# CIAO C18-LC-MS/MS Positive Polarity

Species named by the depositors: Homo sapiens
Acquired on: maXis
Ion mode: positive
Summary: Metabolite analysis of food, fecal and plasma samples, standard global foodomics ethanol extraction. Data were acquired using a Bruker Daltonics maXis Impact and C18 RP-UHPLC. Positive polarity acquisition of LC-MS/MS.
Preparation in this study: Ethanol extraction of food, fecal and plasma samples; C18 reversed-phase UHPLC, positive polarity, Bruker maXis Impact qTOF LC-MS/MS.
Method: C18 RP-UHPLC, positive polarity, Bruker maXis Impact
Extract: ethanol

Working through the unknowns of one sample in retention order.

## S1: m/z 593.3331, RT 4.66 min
343.1659	560	C19H23N2O4+
344.1733	999	C19H24N2O4+•
345.1773	297
468.2489	271	C26H34N3O5+
469.2556	196
470.2619	74
593.3334	433	precursor
Which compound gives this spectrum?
Ion C33H45N4O6+, likely [M+H]+ of C33H44N4O6; structure open. Likely class: Tetrapyrroles and derivatives. Confidence 0.88.
Structure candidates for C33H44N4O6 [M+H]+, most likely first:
  0.12 CCC1=C(C)C(=O)NC1CC1=NC(=Cc2[nH]c(CC3NC(=O)C(CC)C3C)c(C)c2CCC(=O)O)C(CCC(=O)O)=C1C (in silico)
  0.04 CCC=C(C)C(Cc1[nH]c(C=C2N=C(CC3NC(=O)C(C)=C3CC)C(C)=C2CCC(=O)O)c(CCC(=O)O)c1C)NC=O
  0.84 something else

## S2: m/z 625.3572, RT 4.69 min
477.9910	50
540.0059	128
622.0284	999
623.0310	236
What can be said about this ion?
Best ion formula, uncertain: C34H49N4O7+. A better scan would help confirm this. Much of the strong signal is not assigned to this ion.

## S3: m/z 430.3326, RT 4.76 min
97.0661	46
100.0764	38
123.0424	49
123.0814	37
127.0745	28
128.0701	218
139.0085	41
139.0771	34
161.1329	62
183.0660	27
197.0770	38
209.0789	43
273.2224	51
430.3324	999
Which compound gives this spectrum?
Best ion formula, uncertain: C27H44NO3+.

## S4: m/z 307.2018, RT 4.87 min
83.0864	93	C6H11+
122.0969	888	C8H12N+
123.1004	77
126.0913	84	C7H12NO+
136.1109	72
164.1071	187	C10H14NO+
165.0919	42	C10H13O2+
180.1014	55
182.1177	999	C10H16NO2+
183.1220	65
247.1812	171	C15H23N2O+
What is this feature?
Best ion formula, uncertain: C17H27N2O3+. Confidence 0.51.

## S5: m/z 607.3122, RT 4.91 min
123.0425	67
124.0783	99
139.0081	59
180.1023	999	C10H14NO2+
181.1061	168
195.0991	64
197.0787	101
255.1199	85
303.1711	570	C17H23N2O3+
304.1745	84
313.1597	48	C23H21O+
315.1365	58	C17H19N2O4+
482.2308	50	C26H32N3O6+
607.3109	50	precursor
Annotation?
Ion C33H43N4O7+, likely [M+H]+ of C33H42N4O7; structure open. Likely class: Tetrapyrroles and derivatives. Confidence 0.72.

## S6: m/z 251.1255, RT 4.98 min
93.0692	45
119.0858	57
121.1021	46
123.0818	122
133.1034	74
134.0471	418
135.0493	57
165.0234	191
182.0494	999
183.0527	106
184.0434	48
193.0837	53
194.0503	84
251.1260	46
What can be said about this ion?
Best ion formula, uncertain: C12H20NaO4+. A better scan would help confirm this. Much of the strong signal is not assigned to this ion.

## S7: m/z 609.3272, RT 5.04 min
124.0764	68	C7H10NO+
164.0717	42	C9H10NO2+
180.1025	999	C10H14NO2+
181.1061	120
182.0829	95
287.1400	50	C16H19N2O3+
303.1709	413	C17H23N2O3+
304.1739	87
317.1490	56	C17H21N2O4+
484.2454	196	C26H34N3O6+
485.2469	45
What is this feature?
Ion C33H45N4O7+, likely [M+H]+ of C33H44N4O7; structure open. Likely class: Tetrapyrroles and derivatives. Confidence 0.85.
Structure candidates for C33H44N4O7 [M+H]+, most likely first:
  0.30 CCC1=C(C)C(Cc2[nH]c(Cc3[nH]c(CC4NC(=O)C(C)=C4CCO)c(C)c3CCC(=O)O)c(CCC(=O)O)c2C)NC1=O
  0.04 CC=C1C(=O)NC(Cc2[nH]c(Cc3[nH]c(=CC4NC(=O)C(C)C4CC)c(=CO)c3CCC(=O)O)c(CCC(=O)O)c2C)C1C
  0.04 CCC1C(=O)NC(Cc2[nH]c(Cc3[nH]c(C=C4NC(=O)C(C)C4CC)c(C)c3CCC(=O)O)c(CCC(=O)O)c2C)C1=CO
  0.62 something else

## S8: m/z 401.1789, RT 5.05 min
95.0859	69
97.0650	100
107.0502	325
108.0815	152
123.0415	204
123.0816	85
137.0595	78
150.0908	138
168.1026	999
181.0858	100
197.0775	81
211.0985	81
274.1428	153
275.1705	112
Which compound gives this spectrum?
By mass alone: 108.0815 C7H10N+, 107.0502 C7H7O+, 95.0859 C7H11+. No formula scored well. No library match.
